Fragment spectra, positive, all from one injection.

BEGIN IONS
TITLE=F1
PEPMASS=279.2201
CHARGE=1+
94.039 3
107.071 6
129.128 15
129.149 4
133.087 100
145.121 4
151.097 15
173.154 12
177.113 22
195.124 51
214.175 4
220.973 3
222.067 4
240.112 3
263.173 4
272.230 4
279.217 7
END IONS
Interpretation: Fragments with one fitting formula: 129.128 C8H17O+. Formula: undetermined. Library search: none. tR 3.7 min.

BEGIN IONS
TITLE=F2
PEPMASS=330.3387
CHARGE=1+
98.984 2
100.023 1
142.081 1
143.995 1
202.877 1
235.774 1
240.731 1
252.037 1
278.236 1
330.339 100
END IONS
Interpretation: Ion formula probably C20H44NO2+. tR 4.1 min.

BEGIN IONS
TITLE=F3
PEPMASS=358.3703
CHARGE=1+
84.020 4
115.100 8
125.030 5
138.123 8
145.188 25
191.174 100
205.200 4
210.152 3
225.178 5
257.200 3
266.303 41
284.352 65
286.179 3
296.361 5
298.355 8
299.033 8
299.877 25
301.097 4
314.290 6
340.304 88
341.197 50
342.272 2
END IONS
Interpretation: Ion formula probably C22H48NO2+. A better scan would help confirm this. Some main peaks are unassigned, so the spectrum may be mixed. tR 4.0 min.

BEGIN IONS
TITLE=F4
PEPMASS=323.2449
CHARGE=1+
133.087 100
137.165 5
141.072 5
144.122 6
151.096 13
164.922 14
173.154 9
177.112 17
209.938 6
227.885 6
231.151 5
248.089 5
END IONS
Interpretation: C16H35O6+; most likely C16H34O6 as [M+H]+. No structure assigned. A better scan would help confirm this. Confidence 0.89. tR 3.7 min.
Ranked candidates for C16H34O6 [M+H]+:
- 2-[2-[2-[2-(2-hexoxyethoxy)ethoxy]ethoxy]ethoxy]ethanol, CCCCCCOCCOCCOCCOCCOCCO 28%
- CCC(C)CCOCCOCCOCCOCCOCCO 17%
- CC(C)CCCOCCOCCOCCOCCOCCO 5%
- something else 50%
Annotated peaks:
- 177.112 C8H17O4+
- 173.154 C10H21O2+
- 151.096 C6H15O4+
- 133.087 C6H13O3+

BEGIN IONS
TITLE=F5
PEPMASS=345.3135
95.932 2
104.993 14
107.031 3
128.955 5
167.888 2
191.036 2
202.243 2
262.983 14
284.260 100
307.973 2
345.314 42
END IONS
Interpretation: Ion formula probably C19H41N2O3+. A better scan would help confirm this. Confidence 0.55. tR 3.8 min.
Annotated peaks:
- 345.314 precursor
- 284.260 C17H34NO2+ loss of C2H7NO

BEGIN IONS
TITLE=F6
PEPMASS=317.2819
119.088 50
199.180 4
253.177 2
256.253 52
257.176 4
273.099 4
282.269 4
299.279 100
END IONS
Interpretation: Composition C17H37N2O3+; not identified further. A better scan would help confirm this. Some main peaks are unassigned, so the spectrum may be mixed. tR 3.6 min.

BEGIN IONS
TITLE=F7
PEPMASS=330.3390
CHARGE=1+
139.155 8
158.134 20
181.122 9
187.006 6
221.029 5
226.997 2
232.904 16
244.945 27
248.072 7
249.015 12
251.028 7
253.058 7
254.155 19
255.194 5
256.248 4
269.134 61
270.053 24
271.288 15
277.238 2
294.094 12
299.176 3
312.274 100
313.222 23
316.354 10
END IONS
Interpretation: Ion formula probably C20H44NO2+. A better scan would help confirm this. Some main peaks are unassigned, so the spectrum may be mixed. tR 3.9 min.

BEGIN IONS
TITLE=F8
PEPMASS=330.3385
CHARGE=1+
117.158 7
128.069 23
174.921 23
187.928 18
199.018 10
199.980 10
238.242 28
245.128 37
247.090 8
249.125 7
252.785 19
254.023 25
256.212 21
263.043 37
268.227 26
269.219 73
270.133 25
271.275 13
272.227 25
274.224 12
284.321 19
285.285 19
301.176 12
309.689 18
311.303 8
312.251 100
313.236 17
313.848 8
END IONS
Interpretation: Ion formula probably C20H44NO2+. Some main peaks are unassigned, so the spectrum may be mixed. tR 3.5 min.

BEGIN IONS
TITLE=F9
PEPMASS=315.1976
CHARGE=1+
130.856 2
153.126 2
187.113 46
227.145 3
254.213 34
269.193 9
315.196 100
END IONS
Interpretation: Likely CC(C)c1ccc2c(c1)C(=O)CC1C(C)(C(=O)O)CCCC21C (C20H26O3, [M+H]+). Confidence 0.71. tR 3.8 min.
Ranked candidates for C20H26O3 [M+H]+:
- CC(C)c1ccc2c(c1)C(=O)CC1C(C)(C(=O)O)CCCC21C 71%
- CC(C)c1ccc2c(c1)CC(=O)C1C(C)(C(=O)O)CCCC21C 6%
- CC(C)c1ccc2c(c1)C(=O)CC1C(C)(OC=O)CCCC21C 4%
- CC(C)c1ccc2c(c1)C(=O)CC1(C)C(C(=O)O)CCCC21C 3%
- something else 16%
Annotated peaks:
- 315.196 precursor
- 227.145 C16H19O+ loss of C4H8O2
- 187.113 C13H15O+

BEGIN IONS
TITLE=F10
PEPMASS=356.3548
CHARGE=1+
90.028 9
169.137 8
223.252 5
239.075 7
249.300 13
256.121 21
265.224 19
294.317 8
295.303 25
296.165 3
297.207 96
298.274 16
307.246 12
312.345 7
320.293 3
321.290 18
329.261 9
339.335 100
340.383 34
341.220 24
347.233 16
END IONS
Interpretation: Ion formula probably C22H46NO2+. A better scan would help confirm this. Some main peaks are unassigned, so the spectrum may be mixed. tR 4.0 min.

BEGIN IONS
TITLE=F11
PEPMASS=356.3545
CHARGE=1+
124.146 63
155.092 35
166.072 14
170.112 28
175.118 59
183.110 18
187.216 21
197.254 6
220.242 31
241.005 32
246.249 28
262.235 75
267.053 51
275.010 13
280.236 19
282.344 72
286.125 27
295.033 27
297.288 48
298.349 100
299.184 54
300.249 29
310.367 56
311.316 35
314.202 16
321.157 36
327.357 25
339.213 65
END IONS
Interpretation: Ion formula probably C22H46NO2+. Some main peaks are unassigned, so the spectrum may be mixed. tR 3.6 min.

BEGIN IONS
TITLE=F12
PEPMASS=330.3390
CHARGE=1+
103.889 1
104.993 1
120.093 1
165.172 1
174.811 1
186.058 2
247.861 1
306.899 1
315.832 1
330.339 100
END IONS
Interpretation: Ion formula probably C20H44NO2+. A better scan would help confirm this. tR 3.9 min.

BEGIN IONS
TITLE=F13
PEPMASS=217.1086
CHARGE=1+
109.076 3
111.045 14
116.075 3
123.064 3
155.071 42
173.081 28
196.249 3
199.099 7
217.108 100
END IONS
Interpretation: Mass differences fit H2O to 199.099. Formula candidates: C10H17O5+, score 0.73. The first would be C10H16O5 as [M+H]+. Assuming C10H17O5+: fragments: 173.081 C8H13O4+, 155.071 C8H11O3+, 111.045 C6H7O2+. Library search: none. tR 3.5 min.

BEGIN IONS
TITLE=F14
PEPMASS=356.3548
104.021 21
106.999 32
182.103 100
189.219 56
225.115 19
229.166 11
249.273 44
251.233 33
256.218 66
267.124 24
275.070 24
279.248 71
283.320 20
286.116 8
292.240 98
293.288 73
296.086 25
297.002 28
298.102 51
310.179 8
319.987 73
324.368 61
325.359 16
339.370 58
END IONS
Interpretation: Ion formula probably C22H46NO2+. A better scan would help confirm this. Some main peaks are unassigned, so the spectrum may be mixed. tR 3.8 min.

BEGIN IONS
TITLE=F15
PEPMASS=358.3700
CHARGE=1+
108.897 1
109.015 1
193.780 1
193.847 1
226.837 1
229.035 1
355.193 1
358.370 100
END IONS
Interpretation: Ion formula probably C22H48NO2+. tR 3.9 min.

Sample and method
Species: Homo sapiens
Instrument: LTQ Orbitrap Velos
Sample metadata: treatment: viral protein NSP13 plasmid; material: cells; time: 48 h; strain: HEK293T
Study: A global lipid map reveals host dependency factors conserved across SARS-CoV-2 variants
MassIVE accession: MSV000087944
